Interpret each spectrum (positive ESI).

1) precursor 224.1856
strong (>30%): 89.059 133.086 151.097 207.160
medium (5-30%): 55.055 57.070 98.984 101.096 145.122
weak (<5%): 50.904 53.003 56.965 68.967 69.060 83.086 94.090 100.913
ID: Unknown. Retention time: 933 s.

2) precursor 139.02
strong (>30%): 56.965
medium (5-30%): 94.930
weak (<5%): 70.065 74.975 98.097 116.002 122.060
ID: Reads as inorganic or metal-containing ion. A better scan would help confirm this. (p = 0.78). Retention time: 932 s.

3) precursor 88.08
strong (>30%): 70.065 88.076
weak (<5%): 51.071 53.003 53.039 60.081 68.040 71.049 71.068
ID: Unassigned. Retention time: 932 s.

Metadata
Organism: Homo sapiens
Instrument: Q Exactive
Study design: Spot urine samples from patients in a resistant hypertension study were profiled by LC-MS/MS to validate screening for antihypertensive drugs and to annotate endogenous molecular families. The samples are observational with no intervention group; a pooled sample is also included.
Material: urine
Smoking: NonSmoker
Method: pHILIC, Q Exactive, positive mode MS/MS
Extract: chloroform/methanol/water (1:3:1)
Clinical group: resistant hypertension patients
Dataset: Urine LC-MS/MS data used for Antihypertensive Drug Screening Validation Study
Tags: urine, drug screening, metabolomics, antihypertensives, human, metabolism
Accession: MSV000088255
